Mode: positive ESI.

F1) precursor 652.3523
635.3238:1000 C34H53O7P2+
652.3516:199 C34H56NO7P2+ precursor
579.2621:153 C30H45O7P2+
523.1990:73 C26H37O7P2+
467.1369:31
Annotation: Ion formula probably C34H56NO7P2+. Confidence 0.57. Retention 222 s.

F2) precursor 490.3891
490.3892:1000 C30H52NO4+ precursor
332.2904:479
100.1119:394 C6H14N+
473.4063:171
473.2848:151
180.9760:145
473.3789:101
430.2584:86
455.3290:72
207.0997:50 C12H15O3+
391.2699:24
83.0868:22
181.0814:21
430.2790:19
332.3439:17
147.1097:15
69.0666:10
Annotation: Ion formula probably C30H52NO4+. This scan alone may not settle the call. Confidence 0.88. Retention 212 s.
Possible structures for C30H51NO4 [M+H]+ (probability): CC(CCC(=O)NC1CCCCC1)C1CCC2C3C(O)CC4CC(O)CCC4(C)C3CC(O)C12C (7%) | CCCCCCNC(=O)CCC(C)C1CCC2C3C(O)CC4CC(O)CCC4(C)C3CC(=O)C12C (in silico) (3%) | CC(CCC(=O)NC1CCCCC1)C1CCC2C3C(O)C(O)C4CC(O)CCC4(C)C3CCC12C (in silico) (3%) | other (87%)

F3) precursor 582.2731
565.2466:1000 C29H43O7P2+
582.2740:238 C29H46NO7P2+ precursor
509.1865:229 C25H35O7P2+
453.1194:68 C21H27O7P2+
279.1145:52
223.0492:44 C4H17O6P2+
215.1432:29
Annotation: Ion formula probably C29H46NO7P2+. Confidence 0.59. Retention 203 s.

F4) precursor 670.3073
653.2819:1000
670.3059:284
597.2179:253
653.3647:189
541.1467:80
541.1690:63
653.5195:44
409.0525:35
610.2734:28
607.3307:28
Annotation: Mass differences fit NH3 to 653.2819. Retention 222 s.

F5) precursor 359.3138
341.3062:1000 C21H41O3+
359.3145:404 C21H43O4+ precursor
342.0963:271
267.2703:234
95.0862:54 C7H11+
57.0723:38
285.2687:34
314.1447:30
342.3182:26
318.3275:25
71.0854:23
285.2834:21
Annotation: A weak lead: MG 18:0, C21H42O4, [M+H]+. This scan alone may not settle the call. Confidence 0.60. Retention 213 s.

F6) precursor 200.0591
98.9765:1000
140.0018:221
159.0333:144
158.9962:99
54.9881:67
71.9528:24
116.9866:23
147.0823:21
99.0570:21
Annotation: Reads as calcium adduct ion (CaC7H14NO3+). Confidence 0.58. Retention 210 s.

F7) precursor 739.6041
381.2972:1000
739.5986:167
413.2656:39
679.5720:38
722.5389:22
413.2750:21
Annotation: Ion formula probably C42H84NaO8+. This scan alone may not settle the call. Confidence 0.79. Retention 222 s.

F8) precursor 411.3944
102.0915:1000 C5H12NO+
411.3940:659 C25H51N2O2+ precursor
102.1276:546 C6H16N+
310.3100:357 C20H40NO+
394.3684:193 C25H48NO2+
394.2926:131
377.3458:100
109.1045:54
333.2730:54
393.2598:44
150.0265:36
127.0886:33
60.0441:31
60.0503:28
88.1127:28
151.0243:27
323.3101:26
101.1106:22
Annotation: Ion formula probably C25H51N2O2+. Confidence 0.67. Retention 214 s.

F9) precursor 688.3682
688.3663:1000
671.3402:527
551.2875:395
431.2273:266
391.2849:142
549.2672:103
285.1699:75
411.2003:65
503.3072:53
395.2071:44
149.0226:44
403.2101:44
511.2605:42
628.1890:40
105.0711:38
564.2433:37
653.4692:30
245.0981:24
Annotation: Mass differences fit NH3 to 671.3402. Tentative formulas, best first: C29H58N3O13S+ (93% of fragment height). Retention 219 s.

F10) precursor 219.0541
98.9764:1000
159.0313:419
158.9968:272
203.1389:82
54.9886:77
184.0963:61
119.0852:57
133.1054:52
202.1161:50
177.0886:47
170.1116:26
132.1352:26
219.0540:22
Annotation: Reads as metal adduct ion. Confidence 0.60. Retention 210 s.

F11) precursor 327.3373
310.3092:1000 C20H40NO+
293.2833:301
275.2726:203
327.3363:71 C20H43N2O+ precursor
135.1164:63 C10H15+
83.0869:53
97.1015:52 C7H13+
69.0720:52
149.1319:47 C11H17+
121.1008:45 C9H13+
57.0734:33
95.0863:32
163.1474:30
55.0579:28
81.0718:27
109.1013:27
111.1173:26
114.0912:26
Annotation: Ion C20H43N2O+, likely [M+H]+ of C20H42N2O; structure open. Confidence 0.87. Retention 211 s.

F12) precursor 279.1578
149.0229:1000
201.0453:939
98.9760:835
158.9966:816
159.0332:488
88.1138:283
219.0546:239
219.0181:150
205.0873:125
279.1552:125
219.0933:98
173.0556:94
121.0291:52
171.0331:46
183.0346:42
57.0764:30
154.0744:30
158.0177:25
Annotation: Ion formula probably C16H23O4+. Possibly formed in the source. Much of the strong signal is not assigned to this ion. Retention 202 s.

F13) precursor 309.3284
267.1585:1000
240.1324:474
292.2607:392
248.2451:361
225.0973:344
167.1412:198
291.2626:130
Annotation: Ion formula probably C20H41N2+. Another ion of the same compound would help confirm this. Retention 213 s.

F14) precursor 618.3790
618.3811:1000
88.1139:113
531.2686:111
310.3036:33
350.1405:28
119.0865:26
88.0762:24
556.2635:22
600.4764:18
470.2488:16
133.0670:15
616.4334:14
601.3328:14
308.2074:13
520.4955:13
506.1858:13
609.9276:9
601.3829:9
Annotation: Low-mass fragments fit 119.0865 C9H11+, 88.0762 C4H10NO+. Retention 209 s.

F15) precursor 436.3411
436.3433:1000 C26H46NO4+ precursor
391.2859:437 C24H39O4+
149.0240:347 C8H5O3+
278.2100:114 C17H28NO2+
279.1617:85
249.2070:84 C13H29O4+
419.2928:78
390.3308:71
167.0327:71 C8H7O4+
100.1145:55
294.1967:54
391.3220:41 C25H43O3+
101.1086:34
206.1458:31
419.3245:27
276.1823:25
249.1780:24
401.3386:21
Annotation: Composition C26H46NO4+; not identified further. Class: Benzene and substituted derivatives. This scan alone may not settle the call. Confidence 0.98. Retention 224 s.

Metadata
Run type: pooled QC
Study: Metabolomics Workbench ST000819 - GNPS - Looking for changes in lipid levels with knock out of ACADM (shACADM) (part II)
Tags: Metabolomics Workbench, ST000819, MS analysis
